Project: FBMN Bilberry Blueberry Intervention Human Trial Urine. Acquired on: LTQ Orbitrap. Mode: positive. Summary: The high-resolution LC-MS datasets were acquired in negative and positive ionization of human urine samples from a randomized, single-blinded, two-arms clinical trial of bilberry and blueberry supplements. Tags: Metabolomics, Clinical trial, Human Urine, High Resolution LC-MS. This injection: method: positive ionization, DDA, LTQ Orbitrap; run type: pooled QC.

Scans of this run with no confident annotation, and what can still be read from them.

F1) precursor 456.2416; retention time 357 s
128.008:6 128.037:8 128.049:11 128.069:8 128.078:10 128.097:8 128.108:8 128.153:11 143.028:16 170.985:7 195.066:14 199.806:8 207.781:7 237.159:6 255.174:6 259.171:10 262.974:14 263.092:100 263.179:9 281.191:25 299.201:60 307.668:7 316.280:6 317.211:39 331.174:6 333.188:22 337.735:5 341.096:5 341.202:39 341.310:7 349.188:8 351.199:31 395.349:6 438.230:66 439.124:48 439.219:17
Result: Tentative composition C23H38NO6S+.

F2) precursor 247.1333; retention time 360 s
68.880:6 68.887:9 68.890:5 68.898:8 68.905:5 68.911:6 68.921:8 68.950:4 68.956:4 68.963:3 68.971:4 68.974:4 76.913:3 115.057:5 125.095:4 128.082:4 128.104:4 128.122:4 128.143:3 136.075:5 143.019:4 151.076:36[C9H11O2+ loss of C6H8O] 173.054:5 187.111:6[C13H15O+ loss of C2H4O2] 191.070:4 201.127:10[C14H17O+ loss of CH2O2] 203.107:14[C13H15O2+ loss of C2H4O] 219.138:4[C14H19O2+ loss of CO] 229.087:5 229.123:100[C15H17O2+ loss of H2O]
Result: Ion C15H19O3+, likely [M+H]+ of C15H18O3; structure open. Estimated probability 0.75.

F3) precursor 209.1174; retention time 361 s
51.946:7 68.879:17 68.886:12 68.890:16 68.897:5 68.905:8 68.912:17 68.917:6 68.929:11 68.933:6 68.938:6 68.942:7 68.949:8 68.955:5 68.959:9 68.964:7 68.975:5 68.980:6 70.921:8 94.957:4 113.096:6[C7H13O+ loss of C5H4O2] 128.044:6 128.053:6 128.074:5 128.086:6 128.091:6 128.117:10 128.137:5 128.161:6 128.172:6 143.023:9 145.101:13[C11H13+ loss of CH2O2 + H2O] 149.097:10 191.070:7 191.107:100[C12H15O2+ loss of H2O] 199.802:7
Result: Tentative composition C12H17O3+. Estimated probability 0.87.

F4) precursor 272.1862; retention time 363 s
68.878:12 68.885:4 68.888:4 68.897:8 68.902:9 68.907:6 68.914:6 68.922:4 68.927:6 68.932:6 68.936:7 68.940:4 68.949:5 68.952:5 68.956:4 68.961:3 68.966:3 68.969:4 68.985:3 70.921:5 85.028:9[C4H5O2+] 111.081:12[C7H11O+] 128.004:3 128.046:5 128.056:7 128.075:4 128.092:3 128.101:4 128.112:5 128.137:3 128.161:5 143.025:5 199.802:5 213.112:100[C11H17O4+ loss of C3H9N] 254.174:3 262.983:7
Result: Ion formula C14H26NO4+; adduct and structure open. This scan alone may not settle the call. Estimated probability 0.94.

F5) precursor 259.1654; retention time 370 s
68.905:3 84.044:3 129.066:67[C5H9N2O2+] 130.050:77[C5H8NO3+] 147.076:30[C5H11N2O3+] 241.155:36[C12H21N2O3+ loss of H2O] 242.139:100[C12H20NO4+ loss of NH3]
Result: [M+H]+ of C12H22N2O4; probably Gln-C7:0, CCCCCCC(=O)NC(CCC(N)=O)C(=O)O or a near isomer. Class: Carboxylic acids and derivatives. Estimated probability 0.73.
Structure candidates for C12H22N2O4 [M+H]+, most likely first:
Gln-C7:0, CCCCCCC(=O)NC(CCC(N)=O)C(=O)O, p=0.49
not listed, p=0.51

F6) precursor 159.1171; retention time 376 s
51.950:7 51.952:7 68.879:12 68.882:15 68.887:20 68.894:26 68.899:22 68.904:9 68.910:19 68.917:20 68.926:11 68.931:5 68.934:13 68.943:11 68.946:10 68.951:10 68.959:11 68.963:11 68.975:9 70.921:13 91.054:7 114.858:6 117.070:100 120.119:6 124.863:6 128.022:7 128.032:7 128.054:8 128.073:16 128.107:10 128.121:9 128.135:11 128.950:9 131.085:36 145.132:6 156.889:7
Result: Tentative composition C12H15+. This scan alone may not settle the call. Some main peaks are unassigned, so the spectrum may be mixed.

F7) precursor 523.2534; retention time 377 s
143.022:6 207.785:4 251.179:4[C19H23+] 262.978:4 283.205:5[C20H27O+] 293.188:3 311.201:14[C21H27O2+] 316.390:4 329.211:100[C21H29O3+] 341.140:4 341.197:3 341.248:18 341.294:3 347.221:10[C21H31O4+] 348.940:3 467.515:12 474.942:4
Result: Ion C27H39O10+, likely [M+H]+ of C27H38O10; structure open. Estimated probability 0.83.
Structure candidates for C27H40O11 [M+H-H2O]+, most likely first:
Tetrahydroaldosterone-3-glucuronide, CC12CCC(OC3OC(C(=O)O)C(O)C(O)C3O)CC1CCC1C2C2CC3(C(O)O2)C(C(=O)CO)CCC13, p=0.10
not listed, p=0.90

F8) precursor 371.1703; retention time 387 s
121.101:3 149.132:100[C11H17+] 159.117:5[C12H15+] 167.143:6[C11H19O+] 177.127:20[C12H17O+] 191.107:7[C12H15O2+] 192.109:3 195.138:45[C12H19O2+] 213.148:14[C12H21O3+] 325.164:3 341.184:8 353.160:15[C18H25O7+ loss of H2O] 355.069:7
Result: Ion C18H27O8+, likely [M+H]+ of C18H26O8; structure open. Estimated probability 0.72.
